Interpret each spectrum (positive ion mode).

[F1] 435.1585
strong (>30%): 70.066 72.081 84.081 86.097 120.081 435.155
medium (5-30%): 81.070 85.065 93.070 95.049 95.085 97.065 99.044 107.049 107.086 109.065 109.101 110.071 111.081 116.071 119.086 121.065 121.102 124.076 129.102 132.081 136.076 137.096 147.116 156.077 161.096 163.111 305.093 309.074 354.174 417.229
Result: Best ion formula, uncertain: C19H28N2NaO6S+. This ion alone may not settle the call. RT = 2.7 min.
Peak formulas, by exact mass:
- 70.066 C4H8N+
- 72.081 C4H10N+
- 81.070 C6H9+
- 84.081 C5H10N+
- 85.065 C5H9O+
- 86.097 C5H12N+
- 93.070 C7H9+
- 95.049 C6H7O+
- 95.085 C7H11+
- 97.065 C6H9O+
- 99.044 C5H7O2+
- 107.049 C7H7O+
- 107.086 C8H11+
- 109.065 C7H9O+
- 109.101 C8H13+
- 111.081 C7H11O+
- 116.071 C5H10NO2+
- 119.086 C9H11+
- 120.081 C8H10N+
- 121.065 C8H9O+
- 124.076 C7H10NO+
- 129.102 C6H13N2O+
- 132.081 C9H10N+
- 136.076 C8H10NO+
- 137.096 C9H13O+
- 161.096 C11H13O+
- 163.111 C11H15O+
- 305.093 C13H18N2NaO3S+
- 354.174 C18H28NO4S+ (CNNaO2 lost)
- 435.155 C19H28N2NaO6S+ (precursor)

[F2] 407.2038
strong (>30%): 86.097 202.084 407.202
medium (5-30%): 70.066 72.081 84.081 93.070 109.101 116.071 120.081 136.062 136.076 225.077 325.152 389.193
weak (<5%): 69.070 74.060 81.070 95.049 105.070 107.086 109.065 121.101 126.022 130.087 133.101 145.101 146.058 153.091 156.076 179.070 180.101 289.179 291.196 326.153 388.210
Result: Mass differences fit H2O to 389.193. Small ions: 156.076 C6H10N3O2+, 145.101 C11H13+, 130.087 C6H12NO2+, 120.081 C8H10N+, 116.071 C5H10NO2+, 109.101 C8H13+, 107.086 C8H11+, 105.070 C8H9+, 93.070 C7H9+, 86.097 C5H12N+, 84.081 C5H10N+, 81.070 C6H9+, 74.060 C3H8NO+, 72.081 C4H10N+, 70.066 C4H8N+, 69.070 C5H9+. Possible markers: 120.081 (phenylalanine immonium), 86.097 (leucine or isoleucine immonium), 84.081 (lysine or pipecolate immonium). Ranked ion formulas (unconfirmed): C18H27N6O5+ 0.24. RT = 2.7 min

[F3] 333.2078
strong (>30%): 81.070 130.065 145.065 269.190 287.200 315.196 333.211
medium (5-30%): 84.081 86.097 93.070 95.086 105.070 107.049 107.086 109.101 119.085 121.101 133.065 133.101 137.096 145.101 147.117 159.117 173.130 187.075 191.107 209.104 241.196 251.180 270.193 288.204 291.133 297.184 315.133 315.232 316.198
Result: Small ions: 159.117 C12H15+, 147.117 C11H15+, 145.101 C11H13+, 130.065 C9H8N+, 119.085 C9H11+, 109.101 C8H13+, 107.086 C8H11+, 105.070 C8H9+, 95.086 C7H11+, 93.070 C7H9+, 86.097 C5H12N+, 84.081 C5H10N+, 81.070 C6H9+. Possible markers: 130.065 (indole methylene), 86.097 (leucine or isoleucine immonium), 84.081 (lysine or pipecolate immonium). RT = 2.7 min

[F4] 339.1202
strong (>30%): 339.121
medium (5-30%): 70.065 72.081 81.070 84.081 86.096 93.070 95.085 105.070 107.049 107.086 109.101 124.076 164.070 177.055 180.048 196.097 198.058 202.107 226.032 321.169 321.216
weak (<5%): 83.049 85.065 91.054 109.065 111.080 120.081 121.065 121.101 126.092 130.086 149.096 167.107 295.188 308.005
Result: Small ions: 126.092 C7H12NO+, 120.081 C8H10N+, 109.101 C8H13+, 107.086 C8H11+, 105.070 C8H9+, 95.085 C7H11+, 93.070 C7H9+, 91.054 C7H7+, 86.096 C5H12N+, 84.081 C5H10N+, 81.070 C6H9+, 72.081 C4H10N+, 70.065 C4H8N+. Possible markers: 120.081 (phenylalanine immonium), 91.054 (benzyl or tropylium), 86.096 (leucine or isoleucine immonium). RT = 2.8 min

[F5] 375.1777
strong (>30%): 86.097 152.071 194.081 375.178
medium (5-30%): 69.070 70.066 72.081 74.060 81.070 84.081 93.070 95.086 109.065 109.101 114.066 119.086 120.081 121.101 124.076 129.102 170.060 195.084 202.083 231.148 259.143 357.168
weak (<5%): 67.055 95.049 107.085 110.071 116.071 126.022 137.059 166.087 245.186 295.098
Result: Mass differences fit H2O to 357.168. Small ions: 120.081 C8H10N+, 119.086 C9H11+, 109.101 C8H13+, 95.086 C7H11+, 93.070 C7H9+, 86.097 C5H12N+, 84.081 C5H10N+, 81.070 C6H9+, 74.060 C3H8NO+, 72.081 C4H10N+, 70.066 C4H8N+, 69.070 C5H9+. Possible markers: 120.081 (phenylalanine immonium), 86.097 (leucine or isoleucine immonium), 84.081 (lysine or pipecolate immonium). RT = 2.8 min

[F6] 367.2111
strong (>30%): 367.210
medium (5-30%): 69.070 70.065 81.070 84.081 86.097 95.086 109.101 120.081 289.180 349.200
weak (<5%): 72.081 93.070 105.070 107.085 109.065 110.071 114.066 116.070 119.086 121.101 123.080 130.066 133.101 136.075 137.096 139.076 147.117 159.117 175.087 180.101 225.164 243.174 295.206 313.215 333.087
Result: Mass differences fit H2O to 349.200. Small ions: 159.117 C12H15+, 147.117 C11H15+, 130.066 C9H8N+, 120.081 C8H10N+, 119.086 C9H11+, 116.070 C5H10NO2+, 109.101 C8H13+, 107.085 C8H11+, 105.070 C8H9+, 95.086 C7H11+, 93.070 C7H9+, 86.097 C5H12N+, 84.081 C5H10N+, 81.070 C6H9+, 72.081 C4H10N+, 70.065 C4H8N+, 69.070 C5H9+. Possible markers: 120.081 (phenylalanine immonium), 86.097 (leucine or isoleucine immonium), 84.081 (lysine or pipecolate immonium). Ranked ion formulas (unconfirmed): C21H27N4O2+ 0.30. RT = 2.8 min

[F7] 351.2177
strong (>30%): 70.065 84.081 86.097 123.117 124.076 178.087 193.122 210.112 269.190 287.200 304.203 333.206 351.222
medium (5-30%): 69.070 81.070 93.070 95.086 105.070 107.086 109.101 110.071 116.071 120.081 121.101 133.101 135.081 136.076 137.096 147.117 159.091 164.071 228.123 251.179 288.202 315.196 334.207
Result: Mass differences fit 2 H2O to 315.196. Small ions: 159.091 C10H11N2+, 147.117 C11H15+, 123.117 C9H15+, 120.081 C8H10N+, 116.071 C5H10NO2+, 109.101 C8H13+, 107.086 C8H11+, 105.070 C8H9+, 95.086 C7H11+, 93.070 C7H9+, 86.097 C5H12N+, 84.081 C5H10N+, 81.070 C6H9+, 70.065 C4H8N+, 69.070 C5H9+. Possible markers: 159.091 (tryptophan immonium), 120.081 (phenylalanine immonium), 86.097 (leucine or isoleucine immonium). RT = 2.7 min

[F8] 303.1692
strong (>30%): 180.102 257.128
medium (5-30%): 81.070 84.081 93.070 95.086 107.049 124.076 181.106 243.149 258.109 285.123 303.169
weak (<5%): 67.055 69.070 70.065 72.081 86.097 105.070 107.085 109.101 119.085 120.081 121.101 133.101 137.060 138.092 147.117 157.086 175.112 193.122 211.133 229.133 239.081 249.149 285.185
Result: Ion formula C17H23N2O3+; adduct and structure open. A better scan would help confirm this. RT = 2.8 min.
Peak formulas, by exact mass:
- 70.065 C4H8N+
- 81.070 C6H9+
- 84.081 C5H10N+
- 86.097 C5H12N+
- 93.070 C7H9+
- 95.086 C7H11+
- 107.049 C7H7O+
- 107.085 C8H11+
- 109.101 C8H13+
- 124.076 C7H10NO+
- 138.092 C8H12NO+
- 147.117 C11H15+
- 180.102 C10H14NO2+
- 229.133 C14H17N2O+ (C3H6O2 lost)
- 243.149 C15H19N2O+ (C2H4O2 lost)
- 257.128 C15H17N2O2+ (C2H6O lost)
- 303.169 C17H23N2O3+ (precursor)

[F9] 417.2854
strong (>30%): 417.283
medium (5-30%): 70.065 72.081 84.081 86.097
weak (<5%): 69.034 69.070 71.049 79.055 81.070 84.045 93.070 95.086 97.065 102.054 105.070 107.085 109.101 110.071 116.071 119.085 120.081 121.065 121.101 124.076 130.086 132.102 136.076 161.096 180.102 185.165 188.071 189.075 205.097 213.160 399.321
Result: Small ions: 120.081 C8H10N+, 119.085 C9H11+, 116.071 C5H10NO2+, 109.101 C8H13+, 107.085 C8H11+, 105.070 C8H9+, 102.054 C4H8NO2+, 95.086 C7H11+, 93.070 C7H9+, 86.097 C5H12N+, 84.081 C5H10N+, 84.045 C4H6NO+, 81.070 C6H9+, 79.055 C6H7+, 72.081 C4H10N+, 70.065 C4H8N+, 69.070 C5H9+. Possible markers: 120.081 (phenylalanine immonium), 86.097 (leucine or isoleucine immonium), 84.081 (lysine or pipecolate immonium). Ranked ion formulas (unconfirmed): C23H37N4O3+ 0.15. RT = 2.7 min

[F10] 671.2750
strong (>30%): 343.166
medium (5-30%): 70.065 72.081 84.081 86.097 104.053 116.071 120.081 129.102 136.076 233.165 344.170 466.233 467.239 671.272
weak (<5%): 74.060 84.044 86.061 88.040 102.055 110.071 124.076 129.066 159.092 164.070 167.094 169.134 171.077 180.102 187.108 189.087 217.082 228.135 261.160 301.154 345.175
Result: Small ions: 120.081 C8H10N+, 116.071 C5H10NO2+, 86.097 C5H12N+, 84.081 C5H10N+, 72.081 C4H10N+, 70.065 C4H8N+. Possible markers: 120.081 (phenylalanine immonium), 86.097 (leucine or isoleucine immonium), 70.065 (proline immonium). RT = 2.8 min

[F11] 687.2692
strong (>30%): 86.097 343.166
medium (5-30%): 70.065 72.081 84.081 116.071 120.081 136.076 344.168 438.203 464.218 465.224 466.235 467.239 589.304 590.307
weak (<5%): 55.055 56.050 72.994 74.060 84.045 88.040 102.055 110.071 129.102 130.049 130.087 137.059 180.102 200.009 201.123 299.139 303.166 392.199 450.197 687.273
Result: Small ions: 120.081 C8H10N+, 116.071 C5H10NO2+, 86.097 C5H12N+, 84.081 C5H10N+, 72.081 C4H10N+, 70.065 C4H8N+. Possible markers: 86.097 (leucine or isoleucine immonium), 70.065 (proline immonium). RT = 2.7 min

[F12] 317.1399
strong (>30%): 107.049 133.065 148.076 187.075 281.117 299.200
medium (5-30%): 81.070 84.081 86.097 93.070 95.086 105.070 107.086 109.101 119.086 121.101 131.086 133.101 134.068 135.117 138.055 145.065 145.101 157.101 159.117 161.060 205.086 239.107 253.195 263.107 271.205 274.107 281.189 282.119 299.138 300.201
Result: Small ions: 159.117 C12H15+, 157.101 C12H13+, 145.101 C11H13+, 135.117 C10H15+, 131.086 C10H11+, 119.086 C9H11+, 109.101 C8H13+, 107.086 C8H11+, 105.070 C8H9+, 95.086 C7H11+, 93.070 C7H9+, 86.097 C5H12N+, 84.081 C5H10N+, 81.070 C6H9+. Possible markers: 86.097 (leucine or isoleucine immonium). RT = 2.8 min

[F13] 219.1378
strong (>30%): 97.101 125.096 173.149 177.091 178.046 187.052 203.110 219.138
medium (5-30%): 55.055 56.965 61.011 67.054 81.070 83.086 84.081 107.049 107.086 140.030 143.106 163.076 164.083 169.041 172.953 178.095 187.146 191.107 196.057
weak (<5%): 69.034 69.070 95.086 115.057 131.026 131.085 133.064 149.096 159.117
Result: Mass differences fit C3H6 to 177.091, C4H8 to 163.076. Small ions: 107.086 C8H11+, 97.101 C7H13+, 84.081 C5H10N+, 83.086 C6H11+, 81.070 C6H9+, 69.070 C5H9+, 67.054 C5H7+, 55.055 C4H7+. RT = 2.7 min

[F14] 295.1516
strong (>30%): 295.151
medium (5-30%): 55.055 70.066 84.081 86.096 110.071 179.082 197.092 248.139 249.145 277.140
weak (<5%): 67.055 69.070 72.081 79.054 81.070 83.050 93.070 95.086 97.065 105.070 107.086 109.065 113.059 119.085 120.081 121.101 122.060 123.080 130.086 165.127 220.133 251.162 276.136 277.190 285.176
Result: Mass differences fit H2O to 277.140, CO2 to 251.162, CH2O2 to 249.145. Small ions: 120.081 C8H10N+, 119.085 C9H11+, 107.086 C8H11+, 105.070 C8H9+, 95.086 C7H11+, 93.070 C7H9+, 86.096 C5H12N+, 84.081 C5H10N+, 83.050 C5H7O+, 81.070 C6H9+, 79.054 C6H7+, 72.081 C4H10N+, 70.066 C4H8N+, 69.070 C5H9+, 67.055 C5H7+, 55.055 C4H7+. Possible markers: 120.081 (phenylalanine immonium), 86.096 (leucine or isoleucine immonium), 84.081 (lysine or pipecolate immonium). RT = 2.7 min

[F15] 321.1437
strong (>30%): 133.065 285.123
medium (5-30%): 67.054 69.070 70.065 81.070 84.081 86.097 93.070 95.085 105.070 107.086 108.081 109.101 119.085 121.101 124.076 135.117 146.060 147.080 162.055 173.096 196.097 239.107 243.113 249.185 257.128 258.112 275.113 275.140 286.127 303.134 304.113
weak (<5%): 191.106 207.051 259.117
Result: Best ion formula, uncertain: C16H21N2O5+. RT = 2.7 min.
Peak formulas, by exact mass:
- 67.054 C5H7+
- 69.070 C5H9+
- 70.065 C4H8N+
- 81.070 C6H9+
- 84.081 C5H10N+
- 86.097 C5H12N+
- 93.070 C7H9+
- 95.085 C7H11+
- 105.070 C8H9+
- 107.086 C8H11+
- 108.081 C7H10N+
- 109.101 C8H13+
- 119.085 C9H11+
- 124.076 C7H10NO+
- 133.065 C9H9O+
- 135.117 C10H15+
- 146.060 C9H8NO+
- 147.080 C10H11O+
- 162.055 C9H8NO2+
- 173.096 C12H13O+
- 191.106 C12H15O2+
- 196.097 C10H14NO3+
- 243.113 C14H15N2O2+ (C2H6O3 lost)
- 257.128 C15H17N2O2+ (CH2O2 + H2O lost)
- 258.112 C15H16NO3+ (CH5NO2 lost)
- 275.140 C15H19N2O3+ (CH2O2 lost)
- 285.123 C16H17N2O3+ (2 H2O lost)
- 303.134 C16H19N2O4+ (H2O lost)

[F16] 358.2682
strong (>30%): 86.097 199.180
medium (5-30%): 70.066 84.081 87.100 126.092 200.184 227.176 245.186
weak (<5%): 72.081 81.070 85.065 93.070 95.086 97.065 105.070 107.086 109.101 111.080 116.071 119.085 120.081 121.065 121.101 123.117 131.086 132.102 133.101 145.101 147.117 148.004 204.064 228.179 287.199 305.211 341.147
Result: C18H36N3O4+; most likely C18H35N3O4 as [M+H]+. No structure assigned. RT = 2.7 min.
Peak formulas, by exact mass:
- 70.066 C4H8N+
- 81.070 C6H9+
- 84.081 C5H10N+
- 86.097 C5H12N+
- 126.092 C7H12NO+
- 199.180 C11H23N2O+
- 227.176 C12H23N2O2+
- 245.186 C12H25N2O3+
Ranked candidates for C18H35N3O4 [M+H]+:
- Leu-leu-leu, CC(C)CC(N)C(=O)NC(CC(C)C)C(=O)NC(CC(C)C)C(=O)O 0.15
- Ile-Ile-Ile, CCC(C)C(N)C(=O)NC(C(=O)NC(C(=O)O)C(C)CC)C(C)CC 0.04
- not listed 0.81

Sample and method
Species: Mus musculus
Mass spectrometer: Q Exactive
Study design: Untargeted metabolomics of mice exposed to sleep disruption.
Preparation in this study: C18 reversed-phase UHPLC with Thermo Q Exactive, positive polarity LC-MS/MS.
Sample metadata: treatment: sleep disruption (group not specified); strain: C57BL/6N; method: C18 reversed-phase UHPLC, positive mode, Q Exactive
Study: ONR MouseStudy
Tags: Sleep disruption
MassIVE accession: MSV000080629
